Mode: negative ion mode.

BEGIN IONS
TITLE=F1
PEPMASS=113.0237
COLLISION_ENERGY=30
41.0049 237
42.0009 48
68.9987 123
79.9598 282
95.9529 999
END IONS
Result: Ion formula probably C5H5O3-. This scan alone may not settle the call. Some main peaks are unassigned, so the spectrum may be mixed. Observed at 0.7 min.

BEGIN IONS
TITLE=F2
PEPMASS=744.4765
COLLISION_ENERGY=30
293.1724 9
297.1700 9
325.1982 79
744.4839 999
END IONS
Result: Peaks explained: 325.1982 C25H25-, 297.1700 C16H25O5-. [M-H]- of C39H72NO10P; a weak lead is CCCCCCCCCCCCCCC=COCC(COP(=O)(O)OCCN)OC(=O)CC=CCC1C(O)CC(O)C1C=CC(O)CCCCC or something close to it. (p = 0.50). Observed at 0.7 min.
Chance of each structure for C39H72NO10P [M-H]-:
  0.23 CCCCCCCCCCCCCCC=COCC(COP(=O)(O)OCCN)OC(=O)CC=CCC1C(O)CC(O)C1C=CC(O)CCCCC
  0.23 CCCCCCCCCCCCCCC=COC(COC(=O)CC=CCC1C(O)CC(O)C1C=CC(O)CCCCC)COP(=O)(O)OCCN
  0.54 other

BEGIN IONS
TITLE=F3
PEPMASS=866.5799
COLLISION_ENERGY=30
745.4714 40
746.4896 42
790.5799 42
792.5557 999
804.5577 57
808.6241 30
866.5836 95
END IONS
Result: Ion formula probably C48H83NO10P-. Class: Glycerophospholipids. The selected precursor is its M+2 isotope peak. (p = 0.87). Observed at 0.7 min.

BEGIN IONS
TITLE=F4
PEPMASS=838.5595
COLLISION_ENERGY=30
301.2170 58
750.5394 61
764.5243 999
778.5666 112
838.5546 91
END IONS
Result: Ion formula probably C46H81NO10P-. This spectrum alone may not be enough to confirm it. (p = 0.73). Observed at 0.7 min.

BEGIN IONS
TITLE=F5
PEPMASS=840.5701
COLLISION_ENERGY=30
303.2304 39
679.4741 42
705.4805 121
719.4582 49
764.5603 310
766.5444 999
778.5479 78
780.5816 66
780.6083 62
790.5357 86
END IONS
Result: Ion formula probably C46H83NO10P-. This scan alone may not settle the call. Observed at 0.7 min.

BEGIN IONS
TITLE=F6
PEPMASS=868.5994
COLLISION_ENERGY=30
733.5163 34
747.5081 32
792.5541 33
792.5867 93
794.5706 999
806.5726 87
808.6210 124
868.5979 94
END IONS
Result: Peaks explained: 794.5706 C45H81NO8P-, 792.5867 C46H83NO7P-. Ion formula probably C48H87NO10P-. (p = 0.82). Observed at 0.7 min.

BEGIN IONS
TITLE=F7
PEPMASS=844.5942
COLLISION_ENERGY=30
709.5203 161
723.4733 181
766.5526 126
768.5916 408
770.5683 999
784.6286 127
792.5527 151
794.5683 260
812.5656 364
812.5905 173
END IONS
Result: Precursor loses CH4O to 812.5656, C6H6 to 766.5526. Ion formula probably C46H85NO10P-. The selected precursor is its M+2 isotope peak. (p = 0.71). Observed at 0.7 min.

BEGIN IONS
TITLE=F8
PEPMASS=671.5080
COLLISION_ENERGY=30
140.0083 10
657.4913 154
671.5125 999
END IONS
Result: Ion formula probably C37H72N2O6P-. This scan alone may not settle the call. Observed at 0.7 min.

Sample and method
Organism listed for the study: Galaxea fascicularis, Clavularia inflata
MS platform: ABI Sciex 6600 TripleTOF
Run details: method: HILIC, negative mode; material: whole coral holobiont; treatment: control (27 °C); time: 72 h
Data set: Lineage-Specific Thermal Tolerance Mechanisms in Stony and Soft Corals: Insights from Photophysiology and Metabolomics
